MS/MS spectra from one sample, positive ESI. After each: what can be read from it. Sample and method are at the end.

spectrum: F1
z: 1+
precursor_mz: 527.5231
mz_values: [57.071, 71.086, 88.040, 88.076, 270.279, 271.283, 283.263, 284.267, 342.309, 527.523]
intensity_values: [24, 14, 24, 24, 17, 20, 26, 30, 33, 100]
Low-mass fragments fit 88.076 C4H10NO+, 88.040 C3H6NO2+, 71.086 C5H11+, 57.071 C4H9+. tR 3.8 min.

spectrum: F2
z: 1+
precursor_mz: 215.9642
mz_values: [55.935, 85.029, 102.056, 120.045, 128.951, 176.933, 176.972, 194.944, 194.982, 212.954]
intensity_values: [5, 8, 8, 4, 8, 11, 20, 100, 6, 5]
Reads as inorganic or metal-containing ion. Confidence 0.65. tR 2.1 min.

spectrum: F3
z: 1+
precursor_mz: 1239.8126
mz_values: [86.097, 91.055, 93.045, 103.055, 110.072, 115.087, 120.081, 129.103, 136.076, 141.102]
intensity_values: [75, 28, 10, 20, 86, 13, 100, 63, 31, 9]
Low-mass fragments fit 136.076 C8H10NO+, 129.103 C6H13N2O+, 120.081 C8H10N+, 115.087 C5H11N2O+, 110.072 C5H8N3+, 103.055 C8H7+, 93.045 C5H5N2+, 91.055 C7H7+, 86.097 C5H12N+. Possible markers: 136.076 (tyrosine immonium), 120.081 (phenylalanine immonium), 110.072 (histidine immonium). tR 6.0 min.

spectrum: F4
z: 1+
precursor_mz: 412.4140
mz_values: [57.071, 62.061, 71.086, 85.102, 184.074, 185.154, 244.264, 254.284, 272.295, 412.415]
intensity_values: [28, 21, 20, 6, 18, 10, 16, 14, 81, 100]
Ion formula probably C26H54NO2+. Confidence 0.81. tR 3.8 min.
Fragment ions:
- 57.071 C4H9+
- 62.061 C2H8NO+
- 71.086 C5H11+
- 85.102 C6H13+
- 185.154 C11H21O2+
- 244.264 C15H34NO+
- 272.295 C17H38NO+
- 412.415 C26H54NO2+ (precursor)

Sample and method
Sample origin: Mus musculus
Acquired on: Q Exactive Plus
Extract: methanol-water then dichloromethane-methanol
Treatment: uninfected control
Method: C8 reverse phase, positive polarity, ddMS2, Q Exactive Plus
Latitude and longitude as deposited: 35.19 N, 97.44 W
Health: healthy
Material: lung tissue
Study: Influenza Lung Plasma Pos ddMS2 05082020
